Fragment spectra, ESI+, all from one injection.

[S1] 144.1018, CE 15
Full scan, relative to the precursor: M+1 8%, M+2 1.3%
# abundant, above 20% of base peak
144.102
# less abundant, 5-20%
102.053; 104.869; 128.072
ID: Ion formula C7H14NO2+; adduct and structure open. Eluted at 47 s.

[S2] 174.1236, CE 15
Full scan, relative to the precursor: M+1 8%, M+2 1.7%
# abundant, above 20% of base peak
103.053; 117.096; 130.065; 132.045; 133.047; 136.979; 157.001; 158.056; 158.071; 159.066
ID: Unknown. Eluted at 53 s.

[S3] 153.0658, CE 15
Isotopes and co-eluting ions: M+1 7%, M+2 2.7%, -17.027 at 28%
# abundant, above 20% of base peak
108.044 [C6H6NO+]; 110.060 [C6H8NO+]; 136.040 [C7H6NO2+]; 153.066 [precursor]
# less abundant, 5-20%
122.025 [C6H4NO2+]; 136.016
# low abundance, below 5%
111.055 [C5H7N2O+]; 135.031; 135.055 [C7H7N2O+]; 137.044
ID: [M+H]+ of C7H8N2O2, probably N1-Methyl-2-pyridone-5-carboxamide, Cn1cc(C(N)=O)ccc1=O. Class: Pyridines and derivatives. Eluted at 52 s.
Chance of each structure for C7H8N2O2 [M+H]+: N1-Methyl-2-pyridone-5-carboxamide, Cn1cc(C(N)=O)ccc1=O (81%); other (19%)

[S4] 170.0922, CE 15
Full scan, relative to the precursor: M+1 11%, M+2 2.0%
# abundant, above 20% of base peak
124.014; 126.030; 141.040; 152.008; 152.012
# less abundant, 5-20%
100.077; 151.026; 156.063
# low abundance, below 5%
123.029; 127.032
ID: Best ion formula, uncertain: C7H12N3O2+. Much of the strong signal is not assigned to this ion. Eluted at 50 s.

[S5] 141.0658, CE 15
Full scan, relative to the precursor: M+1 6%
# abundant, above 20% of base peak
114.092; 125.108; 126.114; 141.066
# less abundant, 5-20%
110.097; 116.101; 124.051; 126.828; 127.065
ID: C6H9N2O2+; most likely C6H8N2O2 as [M+H]+. No structure assigned. Much of the strong signal is not assigned to this ion. Eluted at 49 s.

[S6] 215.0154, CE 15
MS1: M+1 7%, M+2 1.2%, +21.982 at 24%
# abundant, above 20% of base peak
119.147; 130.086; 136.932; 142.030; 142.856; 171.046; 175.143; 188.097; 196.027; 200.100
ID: Unassigned. Eluted at 55 s.

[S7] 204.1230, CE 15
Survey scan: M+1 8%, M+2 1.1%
# abundant, above 20% of base peak
144.103 [C7H14NO2+]; 145.050 [C6H9O4+]; 158.130; 204.123 [precursor]
# less abundant, 5-20%
112.035; 114.037; 120.083; 160.075; 190.086; 193.985
ID: Best ion formula, uncertain: C9H18NO4+. Eluted at 51 s.

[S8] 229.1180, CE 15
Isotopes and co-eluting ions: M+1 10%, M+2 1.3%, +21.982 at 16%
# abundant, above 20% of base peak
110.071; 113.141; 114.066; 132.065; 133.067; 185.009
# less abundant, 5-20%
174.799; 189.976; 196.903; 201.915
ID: Best ion formula, uncertain: C10H17N2O4+. This scan alone may not settle the call. Much of the strong signal is not assigned to this ion. Eluted at 46 s.

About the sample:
Instrument: Waters SYNAPT G2-S
